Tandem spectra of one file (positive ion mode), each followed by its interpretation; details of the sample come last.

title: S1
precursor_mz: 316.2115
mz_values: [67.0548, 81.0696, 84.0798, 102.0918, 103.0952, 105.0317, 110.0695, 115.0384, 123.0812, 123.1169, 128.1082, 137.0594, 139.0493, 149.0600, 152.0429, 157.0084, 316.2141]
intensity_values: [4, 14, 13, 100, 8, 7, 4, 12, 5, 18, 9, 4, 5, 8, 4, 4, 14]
Likely formula C16H29NO5 ([M+H]+, ion C16H30NO5+). Class: Fatty Acyls. Eluted at 2.8 min.
Assigned peaks: m/z 81.0696 C6H9+; m/z 84.0798 C5H10N+; m/z 102.0918 C5H12NO+; m/z 115.0384 C5H7O3+; m/z 123.0812 C8H11O+; m/z 123.1169 C9H15+; m/z 128.1082 C7H14NO+; m/z 137.0594 C8H9O2+; m/z 149.0600 C9H9O2+; m/z 316.2141 C16H30NO5+ precursor
Structure candidates for C16H29NO5 [M+H]+, most likely first: 0.11 COC(=O)CCC(=O)OCCN1C(C)(C)CC(O)CC1(C)C; 0.03 CC1(C)CC(OC(=O)CCCC(=O)O)CC(C)(C)N1CCO (in silico); 0.03 COC(=O)CCC(=O)OC1CC(C)(C)N(CCO)C(C)(C)C1 (in silico); 0.83 none of these

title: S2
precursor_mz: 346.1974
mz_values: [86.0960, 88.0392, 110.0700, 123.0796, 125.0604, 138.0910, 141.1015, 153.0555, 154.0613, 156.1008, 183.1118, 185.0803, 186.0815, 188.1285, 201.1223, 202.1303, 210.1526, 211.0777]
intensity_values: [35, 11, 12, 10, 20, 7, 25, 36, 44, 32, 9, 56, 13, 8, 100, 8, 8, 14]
Likely formula C15H27N3O6 ([M+H]+, ion C15H28N3O6+). A better scan would help confirm this. Eluted at 3.0 min.
Assigned peaks: m/z 86.0960 C5H12N+; m/z 88.0392 C3H6NO2+; m/z 125.0604 C7H9O2+; m/z 138.0910 C8H12NO+; m/z 141.1015 C7H13N2O+; m/z 153.0555 C8H9O3+; m/z 154.0613 C6H8N3O2+; m/z 183.1118 C9H15N2O2+; m/z 188.1285 C9H18NO3+; m/z 201.1223 C9H17N2O3+
Structure candidates for C15H27N3O6 [M+H]+, most likely first: 0.13 Asp-Ile-Val, CCC(C)C(NC(=O)C(N)CC(=O)O)C(=O)NC(C(=O)O)C(C)C; 0.11 Asp-Leu-Val, CC(C)CC(NC(=O)C(N)CC(=O)O)C(=O)NC(C(=O)O)C(C)C; 0.76 none of these

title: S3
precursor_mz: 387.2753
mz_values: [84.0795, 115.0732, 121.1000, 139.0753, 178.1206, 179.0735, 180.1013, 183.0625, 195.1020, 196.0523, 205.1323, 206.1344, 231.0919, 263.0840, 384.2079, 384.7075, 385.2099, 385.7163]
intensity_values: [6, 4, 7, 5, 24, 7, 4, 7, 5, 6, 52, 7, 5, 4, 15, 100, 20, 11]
Ion formula C20H36N4NaO2+; adduct and structure open. A better scan would help confirm this. Some main peaks are unassigned, so the spectrum may be mixed. Eluted at 4.1 min.

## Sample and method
Species: Homo sapiens
Mass spectrometer: maXis
Study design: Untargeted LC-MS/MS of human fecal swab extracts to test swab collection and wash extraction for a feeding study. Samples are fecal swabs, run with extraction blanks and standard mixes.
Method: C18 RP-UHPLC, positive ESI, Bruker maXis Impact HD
Material: feces (swab extract)
Extract: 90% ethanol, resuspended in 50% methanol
Dataset: feeding study
